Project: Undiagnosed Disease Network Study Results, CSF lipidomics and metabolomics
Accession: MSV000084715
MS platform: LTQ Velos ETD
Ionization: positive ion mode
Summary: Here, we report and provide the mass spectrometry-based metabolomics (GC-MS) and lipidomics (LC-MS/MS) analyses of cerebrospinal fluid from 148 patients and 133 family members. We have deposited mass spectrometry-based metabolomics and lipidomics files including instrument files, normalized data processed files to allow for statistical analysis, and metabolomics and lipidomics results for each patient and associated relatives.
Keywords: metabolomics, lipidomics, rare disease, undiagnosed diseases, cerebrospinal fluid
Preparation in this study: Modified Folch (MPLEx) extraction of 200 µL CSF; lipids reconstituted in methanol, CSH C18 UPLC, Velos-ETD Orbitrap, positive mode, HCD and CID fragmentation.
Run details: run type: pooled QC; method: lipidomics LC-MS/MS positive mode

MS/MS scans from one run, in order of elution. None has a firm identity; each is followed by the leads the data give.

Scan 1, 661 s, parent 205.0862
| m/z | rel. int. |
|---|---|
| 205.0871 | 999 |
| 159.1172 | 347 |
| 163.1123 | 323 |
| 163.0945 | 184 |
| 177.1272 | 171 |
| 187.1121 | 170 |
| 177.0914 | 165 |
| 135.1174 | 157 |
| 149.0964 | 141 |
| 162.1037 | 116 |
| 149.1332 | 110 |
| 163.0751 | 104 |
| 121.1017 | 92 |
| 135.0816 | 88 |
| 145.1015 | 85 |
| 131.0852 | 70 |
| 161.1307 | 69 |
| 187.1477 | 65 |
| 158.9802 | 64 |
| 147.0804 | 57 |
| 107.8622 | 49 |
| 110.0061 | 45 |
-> Ion formula probably C12H13O3+. A better scan would help confirm this.

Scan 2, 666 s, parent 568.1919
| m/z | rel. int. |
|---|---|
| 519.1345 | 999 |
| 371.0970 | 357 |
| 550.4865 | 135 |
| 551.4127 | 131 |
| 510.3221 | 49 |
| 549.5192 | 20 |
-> Likely siloxane background ion. A better scan would help confirm this.

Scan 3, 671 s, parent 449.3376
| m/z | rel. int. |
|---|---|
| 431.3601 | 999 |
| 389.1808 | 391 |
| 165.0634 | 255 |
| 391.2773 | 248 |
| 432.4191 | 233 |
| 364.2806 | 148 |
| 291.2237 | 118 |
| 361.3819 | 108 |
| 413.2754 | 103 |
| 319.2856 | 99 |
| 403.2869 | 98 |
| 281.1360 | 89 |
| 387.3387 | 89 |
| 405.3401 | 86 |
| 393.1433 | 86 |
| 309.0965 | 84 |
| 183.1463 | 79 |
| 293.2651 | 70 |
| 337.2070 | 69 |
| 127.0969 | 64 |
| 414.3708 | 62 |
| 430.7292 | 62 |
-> Ion formula probably C26H45N2O4+. A better scan would help confirm this.

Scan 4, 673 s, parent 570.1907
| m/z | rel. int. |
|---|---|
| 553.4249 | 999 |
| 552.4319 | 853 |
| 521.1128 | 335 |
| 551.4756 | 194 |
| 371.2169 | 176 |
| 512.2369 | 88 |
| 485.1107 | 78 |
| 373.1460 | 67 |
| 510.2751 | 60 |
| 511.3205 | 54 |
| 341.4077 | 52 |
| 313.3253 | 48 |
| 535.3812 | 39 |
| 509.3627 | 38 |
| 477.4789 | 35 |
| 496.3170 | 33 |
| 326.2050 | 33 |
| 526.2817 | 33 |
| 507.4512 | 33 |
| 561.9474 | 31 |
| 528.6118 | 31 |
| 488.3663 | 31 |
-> Ion formula probably C28H32N3O8S+. Much of the strong signal is not assigned to this ion.

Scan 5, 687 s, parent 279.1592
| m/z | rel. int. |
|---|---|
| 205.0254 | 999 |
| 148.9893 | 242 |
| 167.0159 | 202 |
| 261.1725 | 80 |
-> The ion is C16H23O4+. A better scan would help confirm this. Much of the strong signal is not assigned to this ion.

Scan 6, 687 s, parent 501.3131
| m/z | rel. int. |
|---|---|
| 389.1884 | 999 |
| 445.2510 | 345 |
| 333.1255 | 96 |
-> C30H46O4P+; most likely C30H45O4P as [M+H]+. No structure assigned.
Chance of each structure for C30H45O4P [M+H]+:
- CC1c2cc(C(C)(C)C)cc(C(C)(C)C)c2OP(=O)(O)Oc2c1cc(C(C)(C)C)cc2C(C)(C)C, p=0.22
- Cc1c(C(C)(C)C)cc(C(C)(C)C)c2c1-c1c(C)c(C(C)(C)C)cc(C(C)(C)C)c1OP(=O)(O)O2, p=0.06
- CC(C)(C)c1cc2c(c(C(C)(C)C)c1)OP(=O)(O)Oc1c(cc(C(C)(C)C)cc1C(C)(C)C)CC2, p=0.04
- not listed, p=0.68

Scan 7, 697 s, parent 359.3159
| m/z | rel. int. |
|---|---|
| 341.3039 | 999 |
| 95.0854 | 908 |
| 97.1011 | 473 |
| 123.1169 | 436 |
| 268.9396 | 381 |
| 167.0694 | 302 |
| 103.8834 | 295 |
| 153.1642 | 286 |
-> Main product ions: 123.1169 C9H15+, 97.1011 C7H13+, 95.0854 C7H11+. The ion is C21H43O4+.

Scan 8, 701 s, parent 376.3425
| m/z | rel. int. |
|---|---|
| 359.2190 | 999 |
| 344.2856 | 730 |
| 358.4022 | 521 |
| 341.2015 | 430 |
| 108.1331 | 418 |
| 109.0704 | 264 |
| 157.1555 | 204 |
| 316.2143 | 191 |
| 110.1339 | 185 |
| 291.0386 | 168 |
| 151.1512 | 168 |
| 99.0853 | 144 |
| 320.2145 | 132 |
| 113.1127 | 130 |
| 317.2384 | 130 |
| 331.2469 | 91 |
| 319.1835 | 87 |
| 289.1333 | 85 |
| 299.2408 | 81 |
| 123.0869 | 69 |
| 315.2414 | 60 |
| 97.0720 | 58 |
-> Ion formula probably C21H46NO4+. A better scan would help confirm this. Much of the strong signal is not assigned to this ion.

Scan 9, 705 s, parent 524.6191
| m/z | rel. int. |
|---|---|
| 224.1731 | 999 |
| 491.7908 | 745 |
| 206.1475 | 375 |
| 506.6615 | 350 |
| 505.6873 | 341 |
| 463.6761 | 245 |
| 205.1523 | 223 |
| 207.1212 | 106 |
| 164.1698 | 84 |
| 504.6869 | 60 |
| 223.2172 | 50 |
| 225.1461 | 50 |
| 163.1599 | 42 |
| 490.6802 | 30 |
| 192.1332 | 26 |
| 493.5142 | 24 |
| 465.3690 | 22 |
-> Likely inorganic or metal-containing ion. A better scan would help confirm this.

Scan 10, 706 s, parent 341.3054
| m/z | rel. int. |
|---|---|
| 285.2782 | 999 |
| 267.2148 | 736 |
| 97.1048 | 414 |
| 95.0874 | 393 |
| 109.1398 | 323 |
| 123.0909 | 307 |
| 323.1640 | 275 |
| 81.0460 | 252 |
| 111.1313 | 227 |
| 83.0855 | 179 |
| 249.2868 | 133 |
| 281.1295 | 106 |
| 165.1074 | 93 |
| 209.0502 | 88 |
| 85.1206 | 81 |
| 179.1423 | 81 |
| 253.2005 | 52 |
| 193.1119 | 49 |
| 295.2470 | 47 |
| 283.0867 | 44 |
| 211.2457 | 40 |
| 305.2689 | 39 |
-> Ion formula probably C21H41O3+.

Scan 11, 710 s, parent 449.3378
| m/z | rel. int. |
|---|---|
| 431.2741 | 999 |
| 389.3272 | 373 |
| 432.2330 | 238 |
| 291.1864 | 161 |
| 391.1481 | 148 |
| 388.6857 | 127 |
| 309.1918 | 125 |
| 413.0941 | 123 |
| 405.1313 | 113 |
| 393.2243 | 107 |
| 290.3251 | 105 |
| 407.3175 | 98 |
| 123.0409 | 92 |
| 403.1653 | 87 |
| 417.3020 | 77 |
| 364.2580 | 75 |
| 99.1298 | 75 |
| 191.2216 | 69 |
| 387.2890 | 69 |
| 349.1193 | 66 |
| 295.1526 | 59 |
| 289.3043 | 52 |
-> Ion formula probably C26H45N2O4+. A better scan would help confirm this.

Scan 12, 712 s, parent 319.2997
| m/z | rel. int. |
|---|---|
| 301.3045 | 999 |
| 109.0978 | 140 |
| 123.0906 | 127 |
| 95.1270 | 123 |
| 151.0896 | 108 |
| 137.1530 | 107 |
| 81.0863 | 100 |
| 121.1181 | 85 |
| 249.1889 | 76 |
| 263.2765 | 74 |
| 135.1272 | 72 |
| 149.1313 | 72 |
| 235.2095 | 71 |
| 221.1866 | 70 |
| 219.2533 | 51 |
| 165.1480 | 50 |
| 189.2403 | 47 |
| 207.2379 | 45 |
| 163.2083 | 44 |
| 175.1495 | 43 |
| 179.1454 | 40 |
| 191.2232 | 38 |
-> The ion is C22H39O+. A better scan would help confirm this. Much of the strong signal is not assigned to this ion.

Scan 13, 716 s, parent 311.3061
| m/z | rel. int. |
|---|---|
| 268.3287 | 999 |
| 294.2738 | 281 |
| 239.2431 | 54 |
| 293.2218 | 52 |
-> The ion is C19H39N2O+. A better scan would help confirm this. Much of the strong signal is not assigned to this ion.

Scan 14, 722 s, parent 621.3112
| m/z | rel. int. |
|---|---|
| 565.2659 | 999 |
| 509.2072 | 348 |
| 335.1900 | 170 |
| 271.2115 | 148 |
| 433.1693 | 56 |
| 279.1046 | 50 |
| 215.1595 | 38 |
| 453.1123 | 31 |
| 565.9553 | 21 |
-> The ion is C33H51O7P2+. A better scan would help confirm this.

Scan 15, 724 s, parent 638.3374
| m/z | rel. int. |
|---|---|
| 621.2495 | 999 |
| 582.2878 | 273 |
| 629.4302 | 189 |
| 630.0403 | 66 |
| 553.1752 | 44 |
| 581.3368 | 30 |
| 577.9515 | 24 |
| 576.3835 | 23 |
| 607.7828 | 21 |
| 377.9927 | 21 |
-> Ion formula probably C33H54NO7P2+. Another ion of the same compound would help confirm this. Much of the strong signal is not assigned to this ion.

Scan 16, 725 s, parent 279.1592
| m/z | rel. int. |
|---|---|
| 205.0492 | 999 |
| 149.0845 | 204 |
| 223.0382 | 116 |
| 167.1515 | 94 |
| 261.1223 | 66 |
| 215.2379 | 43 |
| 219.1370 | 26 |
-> The ion is C16H23O4+. A better scan would help confirm this. Much of the strong signal is not assigned to this ion.

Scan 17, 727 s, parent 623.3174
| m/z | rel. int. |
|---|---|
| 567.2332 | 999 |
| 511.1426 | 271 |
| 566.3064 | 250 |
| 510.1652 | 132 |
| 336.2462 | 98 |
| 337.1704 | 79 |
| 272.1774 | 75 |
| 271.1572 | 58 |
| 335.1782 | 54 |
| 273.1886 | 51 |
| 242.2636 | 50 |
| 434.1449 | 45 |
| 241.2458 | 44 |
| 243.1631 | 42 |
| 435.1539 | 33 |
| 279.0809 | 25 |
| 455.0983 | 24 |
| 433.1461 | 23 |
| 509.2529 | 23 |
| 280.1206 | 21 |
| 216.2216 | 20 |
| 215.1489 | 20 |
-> Ion formula probably C33H51O7P2+. What was isolated is the M+2 isotope of that ion.

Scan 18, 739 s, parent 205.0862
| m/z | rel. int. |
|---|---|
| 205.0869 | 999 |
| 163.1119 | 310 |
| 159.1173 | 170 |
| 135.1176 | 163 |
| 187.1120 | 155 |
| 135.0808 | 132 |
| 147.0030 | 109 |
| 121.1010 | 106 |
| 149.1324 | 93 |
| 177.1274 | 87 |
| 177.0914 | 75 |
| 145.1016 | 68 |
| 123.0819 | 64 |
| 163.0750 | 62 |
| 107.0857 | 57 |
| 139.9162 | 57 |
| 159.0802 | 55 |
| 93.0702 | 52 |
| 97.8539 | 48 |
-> Ion formula probably C12H13O3+. A better scan would help confirm this.

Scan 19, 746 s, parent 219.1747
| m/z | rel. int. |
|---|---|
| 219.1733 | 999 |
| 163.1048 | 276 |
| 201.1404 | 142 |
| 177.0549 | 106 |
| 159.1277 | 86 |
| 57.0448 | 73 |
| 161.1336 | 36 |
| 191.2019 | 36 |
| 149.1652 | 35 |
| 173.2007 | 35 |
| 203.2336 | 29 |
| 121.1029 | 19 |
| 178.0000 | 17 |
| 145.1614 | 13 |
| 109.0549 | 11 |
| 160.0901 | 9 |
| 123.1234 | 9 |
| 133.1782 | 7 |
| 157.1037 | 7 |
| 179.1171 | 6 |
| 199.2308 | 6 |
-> The ion is C15H23O+. A better scan would help confirm this.

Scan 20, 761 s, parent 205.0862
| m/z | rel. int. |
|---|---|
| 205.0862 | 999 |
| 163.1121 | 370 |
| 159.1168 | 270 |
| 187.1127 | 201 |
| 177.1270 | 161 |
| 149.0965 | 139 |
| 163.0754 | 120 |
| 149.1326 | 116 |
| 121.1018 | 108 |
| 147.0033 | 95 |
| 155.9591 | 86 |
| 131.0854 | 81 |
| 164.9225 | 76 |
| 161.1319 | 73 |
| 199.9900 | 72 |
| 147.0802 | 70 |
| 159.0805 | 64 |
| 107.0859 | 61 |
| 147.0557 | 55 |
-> Ion formula probably C12H13O3+. A better scan would help confirm this.

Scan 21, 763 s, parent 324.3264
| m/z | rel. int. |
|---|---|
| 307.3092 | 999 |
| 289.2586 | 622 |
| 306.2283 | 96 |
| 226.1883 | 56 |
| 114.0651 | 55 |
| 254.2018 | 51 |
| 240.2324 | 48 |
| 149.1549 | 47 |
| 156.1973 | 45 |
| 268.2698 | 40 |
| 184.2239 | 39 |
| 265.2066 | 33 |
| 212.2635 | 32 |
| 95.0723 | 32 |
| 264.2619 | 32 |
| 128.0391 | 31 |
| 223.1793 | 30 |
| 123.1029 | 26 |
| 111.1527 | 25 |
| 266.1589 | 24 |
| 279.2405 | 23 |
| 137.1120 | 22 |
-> The ion is C21H42NO+. A better scan would help confirm this. Much of the strong signal is not assigned to this ion.

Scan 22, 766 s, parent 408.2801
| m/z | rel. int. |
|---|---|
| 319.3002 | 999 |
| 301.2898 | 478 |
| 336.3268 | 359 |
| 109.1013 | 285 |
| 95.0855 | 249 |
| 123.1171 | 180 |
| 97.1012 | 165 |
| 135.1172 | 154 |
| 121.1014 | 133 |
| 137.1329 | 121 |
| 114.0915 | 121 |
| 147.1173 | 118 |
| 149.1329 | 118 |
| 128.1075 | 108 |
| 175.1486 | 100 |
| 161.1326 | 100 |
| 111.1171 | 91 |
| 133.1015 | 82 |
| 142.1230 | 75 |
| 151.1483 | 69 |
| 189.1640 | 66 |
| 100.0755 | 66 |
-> Low-mass fragments fit 137.1329 C10H17+, 135.1172 C10H15+, 123.1171 C9H15+, 121.1014 C9H13+, 114.0915 C6H12NO+, 109.1013 C8H13+, 97.1012 C7H13+, 95.0855 C7H11+.
